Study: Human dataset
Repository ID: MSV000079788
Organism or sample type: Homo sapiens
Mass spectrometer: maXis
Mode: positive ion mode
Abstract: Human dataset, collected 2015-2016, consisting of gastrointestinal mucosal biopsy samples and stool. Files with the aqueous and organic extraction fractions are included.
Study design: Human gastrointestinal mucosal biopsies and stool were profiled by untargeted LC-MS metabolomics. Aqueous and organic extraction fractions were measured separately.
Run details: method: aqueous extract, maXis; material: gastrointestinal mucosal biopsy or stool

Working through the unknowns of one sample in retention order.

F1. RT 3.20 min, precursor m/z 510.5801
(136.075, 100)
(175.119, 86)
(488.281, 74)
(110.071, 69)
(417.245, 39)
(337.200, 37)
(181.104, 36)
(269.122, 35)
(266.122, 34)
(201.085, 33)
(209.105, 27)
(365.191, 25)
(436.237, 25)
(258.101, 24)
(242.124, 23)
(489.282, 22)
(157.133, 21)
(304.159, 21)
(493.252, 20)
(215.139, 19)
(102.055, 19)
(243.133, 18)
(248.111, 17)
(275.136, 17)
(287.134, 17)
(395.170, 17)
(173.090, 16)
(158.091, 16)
Small ions: 102.055 C4H8NO2+.

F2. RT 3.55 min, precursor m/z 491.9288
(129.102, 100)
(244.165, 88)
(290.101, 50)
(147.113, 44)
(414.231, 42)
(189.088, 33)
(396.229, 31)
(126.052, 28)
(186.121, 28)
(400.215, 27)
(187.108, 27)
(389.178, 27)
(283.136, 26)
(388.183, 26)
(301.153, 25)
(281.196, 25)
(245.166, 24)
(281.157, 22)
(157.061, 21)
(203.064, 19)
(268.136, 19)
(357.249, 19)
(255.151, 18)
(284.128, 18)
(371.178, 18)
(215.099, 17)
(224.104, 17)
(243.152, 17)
Not annotated.

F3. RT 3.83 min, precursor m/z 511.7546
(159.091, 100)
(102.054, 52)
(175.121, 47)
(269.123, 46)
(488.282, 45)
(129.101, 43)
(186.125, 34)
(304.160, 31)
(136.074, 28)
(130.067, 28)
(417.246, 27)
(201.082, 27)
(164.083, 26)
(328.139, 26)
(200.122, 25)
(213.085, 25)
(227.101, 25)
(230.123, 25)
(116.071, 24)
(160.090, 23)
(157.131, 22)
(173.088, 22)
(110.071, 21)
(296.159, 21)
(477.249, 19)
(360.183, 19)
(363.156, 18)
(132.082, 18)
Small ions: 116.071 C5H10NO2+, 102.054 C4H8NO2+.

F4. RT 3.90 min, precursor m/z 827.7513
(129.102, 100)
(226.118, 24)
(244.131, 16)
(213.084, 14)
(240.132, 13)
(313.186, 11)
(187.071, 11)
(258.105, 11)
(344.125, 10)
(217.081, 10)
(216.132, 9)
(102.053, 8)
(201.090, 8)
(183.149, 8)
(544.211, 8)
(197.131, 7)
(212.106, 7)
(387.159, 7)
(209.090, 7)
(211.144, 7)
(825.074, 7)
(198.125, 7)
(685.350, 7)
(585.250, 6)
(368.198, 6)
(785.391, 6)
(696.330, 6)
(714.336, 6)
Small ions: 102.053 C4H8NO2+.

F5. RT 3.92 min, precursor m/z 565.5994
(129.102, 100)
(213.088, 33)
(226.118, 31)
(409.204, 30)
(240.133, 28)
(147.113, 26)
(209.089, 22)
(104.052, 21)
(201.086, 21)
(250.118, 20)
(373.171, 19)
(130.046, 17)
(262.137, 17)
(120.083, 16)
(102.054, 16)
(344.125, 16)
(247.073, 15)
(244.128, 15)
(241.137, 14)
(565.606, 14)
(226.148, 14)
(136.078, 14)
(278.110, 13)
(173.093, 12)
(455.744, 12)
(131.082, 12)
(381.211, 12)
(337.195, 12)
Small ions: 102.054 C4H8NO2+.

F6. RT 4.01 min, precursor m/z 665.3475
(622.028, 100)
(318.162, 33)
(623.035, 31)
(221.111, 21)
(368.176, 18) "C12H26N5O8+"
(129.101, 16) "C6H13N2O+"
(157.096, 16) "C7H13N2O2+"
(347.173, 15)
(387.168, 15)
(284.165, 15) "C18H22NO2+"
(624.024, 15)
(172.108, 14) "C7H14N3O2+"
(629.327, 13) "C31H45N6O8+"
(643.569, 13)
(237.128, 13)
(198.901, 13)
(326.195, 12)
(120.082, 12) "C8H10N+"
(151.114, 12)
(199.109, 12) "C9H15N2O3+"
(364.101, 12)
(478.745, 12)
(597.306, 11) "C30H41N6O7+"
(218.149, 11) "C9H20N3O3+"
(330.118, 11)
(454.089, 11)
(227.110, 11)
(624.775, 11)
Ion C31H49N6O10+, likely [M+H]+ of C31H48N6O10; structure open. Likely class: Polypeptides. This scan alone may not settle the call. Estimated probability 0.89.

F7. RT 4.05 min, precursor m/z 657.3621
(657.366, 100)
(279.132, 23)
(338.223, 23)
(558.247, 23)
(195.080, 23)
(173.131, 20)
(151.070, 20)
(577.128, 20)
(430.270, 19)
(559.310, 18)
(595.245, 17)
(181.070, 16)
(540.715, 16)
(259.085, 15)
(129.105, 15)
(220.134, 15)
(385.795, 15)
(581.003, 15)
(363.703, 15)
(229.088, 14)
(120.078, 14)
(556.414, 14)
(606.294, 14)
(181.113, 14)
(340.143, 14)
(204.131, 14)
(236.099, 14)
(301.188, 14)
Ion formula probably C28H58NaO15+. This ion alone may not settle the call. Much of the strong signal is not assigned to this ion.

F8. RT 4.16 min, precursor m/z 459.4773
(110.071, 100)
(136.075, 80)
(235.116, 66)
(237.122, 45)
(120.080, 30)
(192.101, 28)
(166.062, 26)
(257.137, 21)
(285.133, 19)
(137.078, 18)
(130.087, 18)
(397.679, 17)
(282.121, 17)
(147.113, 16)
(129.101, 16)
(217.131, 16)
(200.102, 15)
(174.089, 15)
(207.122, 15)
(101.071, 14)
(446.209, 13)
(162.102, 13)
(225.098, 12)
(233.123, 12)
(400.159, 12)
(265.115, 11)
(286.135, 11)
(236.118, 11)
Small ions: 130.087 C6H12NO2+, 101.071 C4H9N2O+.

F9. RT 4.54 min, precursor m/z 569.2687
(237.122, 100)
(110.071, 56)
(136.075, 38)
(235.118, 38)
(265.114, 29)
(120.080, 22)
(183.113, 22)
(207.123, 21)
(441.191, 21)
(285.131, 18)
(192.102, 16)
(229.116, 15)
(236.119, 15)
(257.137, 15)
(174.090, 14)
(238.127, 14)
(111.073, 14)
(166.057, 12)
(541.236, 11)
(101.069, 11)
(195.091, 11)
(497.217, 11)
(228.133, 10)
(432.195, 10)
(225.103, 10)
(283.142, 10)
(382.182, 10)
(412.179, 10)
Precursor loses C2H4 to 541.236. Small ions: 120.080 C8H10N+.

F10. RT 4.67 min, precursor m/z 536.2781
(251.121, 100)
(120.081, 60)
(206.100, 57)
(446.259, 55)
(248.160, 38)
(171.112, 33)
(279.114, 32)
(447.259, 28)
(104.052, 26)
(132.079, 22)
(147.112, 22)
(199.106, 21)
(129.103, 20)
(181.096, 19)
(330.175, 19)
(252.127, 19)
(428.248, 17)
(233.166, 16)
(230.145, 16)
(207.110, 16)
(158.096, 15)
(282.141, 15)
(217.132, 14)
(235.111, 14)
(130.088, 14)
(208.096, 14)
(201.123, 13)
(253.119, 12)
Small ions: 158.096 C11H12N+, 120.081 C8H10N+.

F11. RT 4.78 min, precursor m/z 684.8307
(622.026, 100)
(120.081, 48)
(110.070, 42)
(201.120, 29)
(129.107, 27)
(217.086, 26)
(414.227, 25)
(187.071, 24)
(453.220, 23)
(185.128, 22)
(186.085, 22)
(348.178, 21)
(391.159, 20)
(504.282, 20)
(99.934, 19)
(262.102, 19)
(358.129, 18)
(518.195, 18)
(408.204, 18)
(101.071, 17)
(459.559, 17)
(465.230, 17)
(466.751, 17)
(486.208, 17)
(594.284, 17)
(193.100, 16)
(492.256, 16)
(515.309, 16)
Small ions: 120.081 C8H10N+, 101.071 C4H9N2O+.

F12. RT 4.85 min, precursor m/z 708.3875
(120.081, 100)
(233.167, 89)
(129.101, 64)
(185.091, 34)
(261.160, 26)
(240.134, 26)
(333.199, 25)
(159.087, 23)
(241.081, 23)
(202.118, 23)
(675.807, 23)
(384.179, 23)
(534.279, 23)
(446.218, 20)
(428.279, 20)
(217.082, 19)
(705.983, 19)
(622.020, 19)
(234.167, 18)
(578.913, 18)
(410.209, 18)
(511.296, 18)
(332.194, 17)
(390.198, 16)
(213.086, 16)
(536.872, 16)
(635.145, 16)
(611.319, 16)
Small ions: 120.081 C8H10N+.

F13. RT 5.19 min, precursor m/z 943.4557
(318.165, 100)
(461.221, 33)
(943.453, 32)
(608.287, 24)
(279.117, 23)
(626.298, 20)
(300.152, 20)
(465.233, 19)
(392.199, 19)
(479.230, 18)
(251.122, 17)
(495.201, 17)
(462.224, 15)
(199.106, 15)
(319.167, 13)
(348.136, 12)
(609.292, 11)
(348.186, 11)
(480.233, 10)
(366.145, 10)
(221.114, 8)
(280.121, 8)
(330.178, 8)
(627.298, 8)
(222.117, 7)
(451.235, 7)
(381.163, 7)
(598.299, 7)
Ion formula probably C45H67N8O12S+. Estimated probability 0.62.

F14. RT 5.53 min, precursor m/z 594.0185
(343.165, 100) "C18H20N6Na+"
(344.168, 20)
(591.309, 16)
(467.230, 15)
(177.111, 14)
(133.084, 13)
(124.087, 12) "C6H10N3+"
(143.120, 11)
(458.702, 11)
(187.154, 11)
(171.115, 10)
(132.081, 10) "C9H10N+"
(117.055, 10) "C5H9O3+"
(346.331, 10)
(228.137, 10) "C15H18NO+"
(328.175, 10) "C17H22N5O2+"
(391.729, 10)
(493.240, 10)
(185.126, 9)
(197.095, 9)
(174.071, 9)
(331.921, 9)
(467.142, 9)
(135.102, 9) "C6H15O3+"
(109.055, 9)
(381.185, 9)
(110.067, 9)
(120.041, 9)
Ion formula probably C19H22BrN7NaO5S2+. Estimated probability 0.66.

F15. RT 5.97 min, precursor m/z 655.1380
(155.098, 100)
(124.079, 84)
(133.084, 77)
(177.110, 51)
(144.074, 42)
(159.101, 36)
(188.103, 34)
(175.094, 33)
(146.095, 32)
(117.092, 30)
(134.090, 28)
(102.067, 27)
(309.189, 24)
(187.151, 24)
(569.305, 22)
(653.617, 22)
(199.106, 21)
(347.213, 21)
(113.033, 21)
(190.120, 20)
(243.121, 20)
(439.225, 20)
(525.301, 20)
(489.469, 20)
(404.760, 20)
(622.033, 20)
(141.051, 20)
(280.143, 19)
Small ions: 117.092 C6H13O2+, 113.033 C4H5N2O2+.

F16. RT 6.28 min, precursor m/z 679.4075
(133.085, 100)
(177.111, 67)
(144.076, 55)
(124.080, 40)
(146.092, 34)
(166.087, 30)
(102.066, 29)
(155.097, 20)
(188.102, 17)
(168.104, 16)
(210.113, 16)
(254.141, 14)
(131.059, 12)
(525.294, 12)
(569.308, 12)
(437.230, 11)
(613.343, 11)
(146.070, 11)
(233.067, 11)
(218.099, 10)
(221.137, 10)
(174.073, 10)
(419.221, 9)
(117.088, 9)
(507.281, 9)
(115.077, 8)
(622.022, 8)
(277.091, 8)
Ion formula probably C30H63O16+. This scan alone may not settle the call. Much of the strong signal is not assigned to this ion.

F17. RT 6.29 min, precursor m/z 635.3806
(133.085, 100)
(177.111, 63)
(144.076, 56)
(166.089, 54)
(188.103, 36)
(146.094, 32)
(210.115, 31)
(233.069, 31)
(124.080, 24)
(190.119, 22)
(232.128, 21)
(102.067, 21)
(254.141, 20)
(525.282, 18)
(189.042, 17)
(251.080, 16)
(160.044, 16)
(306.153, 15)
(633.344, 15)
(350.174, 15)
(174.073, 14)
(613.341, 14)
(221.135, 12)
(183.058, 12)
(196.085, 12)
Likely HO-PEG14-OH, OCCOCCOCCOCCOCCOCCOCCOCCOCCOCCOCCOCCOCCOCCO (C28H58O15, [M+H]+).

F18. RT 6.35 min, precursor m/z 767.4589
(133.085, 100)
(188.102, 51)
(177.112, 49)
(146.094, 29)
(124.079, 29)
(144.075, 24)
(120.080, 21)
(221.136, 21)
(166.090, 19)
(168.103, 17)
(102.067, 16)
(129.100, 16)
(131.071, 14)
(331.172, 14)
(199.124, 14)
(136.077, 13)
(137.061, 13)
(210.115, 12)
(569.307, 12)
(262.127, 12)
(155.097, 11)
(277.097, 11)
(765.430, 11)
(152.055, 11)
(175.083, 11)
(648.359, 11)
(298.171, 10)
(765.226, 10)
Small ions: 168.103 C9H14NO2+, 137.061 C8H9O2+, 136.077 C8H10NO+.

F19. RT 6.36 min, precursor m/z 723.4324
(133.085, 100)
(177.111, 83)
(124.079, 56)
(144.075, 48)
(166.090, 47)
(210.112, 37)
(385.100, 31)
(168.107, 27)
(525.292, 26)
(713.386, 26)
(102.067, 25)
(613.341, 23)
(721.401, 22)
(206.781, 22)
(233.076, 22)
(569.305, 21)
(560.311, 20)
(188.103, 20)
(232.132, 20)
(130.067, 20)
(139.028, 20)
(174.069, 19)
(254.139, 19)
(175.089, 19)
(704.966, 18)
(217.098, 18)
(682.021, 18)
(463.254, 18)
Ion formula probably C32H67O17+. This scan alone may not settle the call.
